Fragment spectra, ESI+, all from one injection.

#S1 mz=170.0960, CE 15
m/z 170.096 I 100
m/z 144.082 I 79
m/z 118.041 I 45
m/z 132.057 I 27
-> Ion formula probably C12H12N+. Estimated probability 0.76. Retention time: 8.1 min.

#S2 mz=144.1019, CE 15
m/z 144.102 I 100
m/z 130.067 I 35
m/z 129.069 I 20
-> Ion formula probably C7H14NO2+. This scan alone may not settle the call. The spectrum may be mixed. Retention time: 9.2 min.

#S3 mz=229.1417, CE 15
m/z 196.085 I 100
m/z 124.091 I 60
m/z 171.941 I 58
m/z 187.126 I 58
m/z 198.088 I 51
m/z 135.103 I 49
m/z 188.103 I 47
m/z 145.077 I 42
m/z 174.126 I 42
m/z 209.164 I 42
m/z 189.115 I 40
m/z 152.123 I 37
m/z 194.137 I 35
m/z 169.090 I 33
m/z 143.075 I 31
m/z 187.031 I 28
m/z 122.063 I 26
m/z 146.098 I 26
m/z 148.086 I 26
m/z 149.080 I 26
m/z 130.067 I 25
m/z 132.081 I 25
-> Small ions: 146.098 C10H12N+, 132.081 C9H10N+. No confident formula. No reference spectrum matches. Retention time: 9.9 min.

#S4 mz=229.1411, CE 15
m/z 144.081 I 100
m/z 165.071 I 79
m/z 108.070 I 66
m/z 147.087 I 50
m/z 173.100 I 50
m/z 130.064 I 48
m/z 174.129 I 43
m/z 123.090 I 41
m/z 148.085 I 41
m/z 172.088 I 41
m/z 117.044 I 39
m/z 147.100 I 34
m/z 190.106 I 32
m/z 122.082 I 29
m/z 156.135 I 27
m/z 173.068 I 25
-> Small ions: 122.082 C4H12NO3+. No confident formula. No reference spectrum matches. Retention time: 9.7 min.

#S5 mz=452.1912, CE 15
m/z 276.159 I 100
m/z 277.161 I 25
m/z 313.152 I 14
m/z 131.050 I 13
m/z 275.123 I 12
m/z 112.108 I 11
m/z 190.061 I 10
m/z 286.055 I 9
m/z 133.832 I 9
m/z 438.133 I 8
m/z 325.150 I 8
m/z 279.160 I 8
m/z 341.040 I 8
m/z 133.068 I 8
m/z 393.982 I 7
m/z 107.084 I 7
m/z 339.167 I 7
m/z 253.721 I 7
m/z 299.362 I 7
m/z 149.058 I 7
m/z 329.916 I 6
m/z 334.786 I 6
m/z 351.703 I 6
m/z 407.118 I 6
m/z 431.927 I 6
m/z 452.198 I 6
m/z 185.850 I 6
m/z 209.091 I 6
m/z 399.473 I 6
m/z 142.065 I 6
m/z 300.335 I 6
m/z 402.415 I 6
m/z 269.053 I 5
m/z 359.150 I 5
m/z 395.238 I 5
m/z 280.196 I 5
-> Losses from the precursor: C6H8O6 to 276.159. Ion C22H30NO9+, likely [M+H]+ of C22H29NO9; structure open. Class: Organooxygen compounds. This scan alone may not settle the call. Estimated probability 0.87. Retention time: 5.3 min.

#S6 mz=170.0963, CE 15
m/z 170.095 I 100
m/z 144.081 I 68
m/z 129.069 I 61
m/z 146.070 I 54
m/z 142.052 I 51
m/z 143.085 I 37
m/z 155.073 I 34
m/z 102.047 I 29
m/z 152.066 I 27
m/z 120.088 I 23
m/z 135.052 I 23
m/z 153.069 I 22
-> Losses from the precursor: NH3 to 153.069, HCN to 143.085. Fragment formulas: 144.081 C10H10N+, 143.085 C11H11+, 129.069 C10H9+. Ion formula probably C12H12N+. Estimated probability 0.78. Retention time: 9.3 min.

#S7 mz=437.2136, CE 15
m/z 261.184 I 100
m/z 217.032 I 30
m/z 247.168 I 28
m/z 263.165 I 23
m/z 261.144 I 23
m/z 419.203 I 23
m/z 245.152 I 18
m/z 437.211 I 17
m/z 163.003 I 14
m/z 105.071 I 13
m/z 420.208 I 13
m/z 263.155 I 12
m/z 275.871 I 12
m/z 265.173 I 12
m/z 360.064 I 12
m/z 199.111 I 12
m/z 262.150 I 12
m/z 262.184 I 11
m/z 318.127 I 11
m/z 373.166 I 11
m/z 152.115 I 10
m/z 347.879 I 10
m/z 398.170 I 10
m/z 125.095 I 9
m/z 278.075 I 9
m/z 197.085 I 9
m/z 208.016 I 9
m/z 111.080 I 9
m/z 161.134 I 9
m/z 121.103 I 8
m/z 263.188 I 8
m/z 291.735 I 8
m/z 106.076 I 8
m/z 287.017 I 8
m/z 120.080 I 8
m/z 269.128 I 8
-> Losses from the precursor: H2O to 419.203, C6H8O6 to 261.184. Small ions: 161.134 C12H17+. No confident formula. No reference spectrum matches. Retention time: 6.8 min.

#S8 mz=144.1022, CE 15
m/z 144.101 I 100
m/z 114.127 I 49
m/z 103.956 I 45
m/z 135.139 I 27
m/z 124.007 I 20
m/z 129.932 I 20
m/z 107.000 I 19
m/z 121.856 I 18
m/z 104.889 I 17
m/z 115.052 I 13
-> Ion formula probably C7H14NO2+. Much of the strong signal is not assigned to this ion. Retention time: 10.0 min.

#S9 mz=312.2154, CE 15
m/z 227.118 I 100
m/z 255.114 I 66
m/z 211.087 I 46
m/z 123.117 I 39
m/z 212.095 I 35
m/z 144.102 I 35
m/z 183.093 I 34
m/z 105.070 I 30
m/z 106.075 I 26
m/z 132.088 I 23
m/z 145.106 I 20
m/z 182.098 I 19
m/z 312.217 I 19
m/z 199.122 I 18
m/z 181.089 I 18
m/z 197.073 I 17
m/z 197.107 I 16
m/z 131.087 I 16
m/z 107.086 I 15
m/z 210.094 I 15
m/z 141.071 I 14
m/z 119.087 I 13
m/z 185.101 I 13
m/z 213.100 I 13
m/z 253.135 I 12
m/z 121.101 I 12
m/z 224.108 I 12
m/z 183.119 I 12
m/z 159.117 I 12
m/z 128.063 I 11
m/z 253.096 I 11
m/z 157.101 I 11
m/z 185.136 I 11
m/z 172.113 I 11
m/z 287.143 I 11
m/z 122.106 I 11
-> Ion formula probably C17H30NO4+. This scan alone may not settle the call. Much of the strong signal is not assigned to this ion. Retention time: 6.2 min.

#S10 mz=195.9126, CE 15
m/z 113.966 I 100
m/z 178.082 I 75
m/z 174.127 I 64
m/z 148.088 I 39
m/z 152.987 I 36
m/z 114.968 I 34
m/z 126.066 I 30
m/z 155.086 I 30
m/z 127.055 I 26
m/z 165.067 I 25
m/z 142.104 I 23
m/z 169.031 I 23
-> No confident formula. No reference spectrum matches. Retention time: 5.0 min.

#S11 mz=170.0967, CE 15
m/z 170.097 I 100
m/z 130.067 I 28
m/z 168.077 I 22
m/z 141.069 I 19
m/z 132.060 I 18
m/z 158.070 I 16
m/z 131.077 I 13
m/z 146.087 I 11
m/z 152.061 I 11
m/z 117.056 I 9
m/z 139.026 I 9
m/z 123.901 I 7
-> Ion formula probably C12H12N+. Retention time: 9.8 min.

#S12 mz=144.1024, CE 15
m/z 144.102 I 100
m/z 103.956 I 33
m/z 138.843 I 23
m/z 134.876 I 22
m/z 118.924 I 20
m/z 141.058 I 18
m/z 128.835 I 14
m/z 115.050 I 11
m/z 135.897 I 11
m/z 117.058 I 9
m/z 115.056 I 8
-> Ion formula probably C7H14NO2+. This scan alone may not settle the call. Much of the strong signal is not assigned to this ion. Retention time: 9.8 min.

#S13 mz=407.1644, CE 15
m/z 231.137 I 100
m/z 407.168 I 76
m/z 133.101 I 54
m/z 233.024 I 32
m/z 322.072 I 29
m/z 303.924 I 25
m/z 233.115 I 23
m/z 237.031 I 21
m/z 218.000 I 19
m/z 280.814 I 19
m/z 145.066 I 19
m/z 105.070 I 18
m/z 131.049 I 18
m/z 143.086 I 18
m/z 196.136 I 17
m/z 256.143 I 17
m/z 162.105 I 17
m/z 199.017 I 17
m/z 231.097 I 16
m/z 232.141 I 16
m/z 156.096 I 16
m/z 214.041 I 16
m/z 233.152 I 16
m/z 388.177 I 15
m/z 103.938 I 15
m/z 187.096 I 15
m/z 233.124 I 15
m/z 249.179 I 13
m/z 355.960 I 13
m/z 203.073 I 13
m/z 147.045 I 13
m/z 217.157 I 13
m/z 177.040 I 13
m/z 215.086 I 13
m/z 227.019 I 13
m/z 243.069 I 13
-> Small ions: 143.086 C11H11+, 133.101 C10H13+, 105.070 C8H9+. Tentative formulas, best first: C20H27N2O5S+ (score 0.10, explains 86%). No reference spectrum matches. Retention time: 5.4 min.

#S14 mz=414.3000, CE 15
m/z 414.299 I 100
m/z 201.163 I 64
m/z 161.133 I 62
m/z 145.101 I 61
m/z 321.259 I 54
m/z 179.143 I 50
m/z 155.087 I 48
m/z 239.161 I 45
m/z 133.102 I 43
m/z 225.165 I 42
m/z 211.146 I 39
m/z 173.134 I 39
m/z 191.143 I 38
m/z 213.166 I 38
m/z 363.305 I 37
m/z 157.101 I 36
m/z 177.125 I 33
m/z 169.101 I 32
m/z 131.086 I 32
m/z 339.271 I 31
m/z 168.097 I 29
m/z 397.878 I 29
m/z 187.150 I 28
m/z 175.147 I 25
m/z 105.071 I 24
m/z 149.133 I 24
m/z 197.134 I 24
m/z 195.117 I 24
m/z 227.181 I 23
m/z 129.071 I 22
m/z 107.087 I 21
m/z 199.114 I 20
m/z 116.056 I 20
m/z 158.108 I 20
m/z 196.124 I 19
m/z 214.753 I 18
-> Losses from the precursor: C2H5NO2 to 339.271. Main product ions: 201.163 C15H21+, 161.133 C12H17+. Ion formula probably C26H40NO3+. Estimated probability 0.82. Retention time: 7.0 min.

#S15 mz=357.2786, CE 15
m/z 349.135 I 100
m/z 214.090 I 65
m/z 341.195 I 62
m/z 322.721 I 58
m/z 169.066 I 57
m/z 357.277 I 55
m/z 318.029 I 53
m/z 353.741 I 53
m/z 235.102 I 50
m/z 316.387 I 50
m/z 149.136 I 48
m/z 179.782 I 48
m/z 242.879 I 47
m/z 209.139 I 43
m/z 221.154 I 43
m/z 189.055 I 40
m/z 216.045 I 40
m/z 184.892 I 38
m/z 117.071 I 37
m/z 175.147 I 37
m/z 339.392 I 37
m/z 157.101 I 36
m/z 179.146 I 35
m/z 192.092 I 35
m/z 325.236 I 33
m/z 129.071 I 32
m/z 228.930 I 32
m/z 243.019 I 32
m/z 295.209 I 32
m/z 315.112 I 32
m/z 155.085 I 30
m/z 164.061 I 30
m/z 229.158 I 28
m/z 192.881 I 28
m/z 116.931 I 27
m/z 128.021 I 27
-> Ion formula probably C24H37O2+. This scan alone may not settle the call. Much of the strong signal is not assigned to this ion. Retention time: 7.5 min.

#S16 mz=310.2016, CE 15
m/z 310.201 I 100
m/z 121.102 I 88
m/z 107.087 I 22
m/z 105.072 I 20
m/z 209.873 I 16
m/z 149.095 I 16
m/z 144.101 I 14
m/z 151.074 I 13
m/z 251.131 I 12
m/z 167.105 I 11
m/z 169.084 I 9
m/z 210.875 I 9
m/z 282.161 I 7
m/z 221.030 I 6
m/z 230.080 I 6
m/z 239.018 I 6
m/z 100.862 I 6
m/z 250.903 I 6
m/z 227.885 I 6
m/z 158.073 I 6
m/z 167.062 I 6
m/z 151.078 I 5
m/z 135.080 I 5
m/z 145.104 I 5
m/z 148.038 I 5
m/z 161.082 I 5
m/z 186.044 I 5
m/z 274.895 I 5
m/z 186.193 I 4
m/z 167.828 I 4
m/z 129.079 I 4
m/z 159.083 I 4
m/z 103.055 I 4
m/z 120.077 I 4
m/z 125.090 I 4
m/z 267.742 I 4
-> Assigned ions: 149.095 C10H13O+, 144.101 C7H14NO2+, 121.102 C9H13+, 107.087 C8H11+. Ion formula probably C17H28NO4+. Estimated probability 0.84. Retention time: 5.9 min.

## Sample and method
Mass spectrometer: Waters SYNAPT G2-S
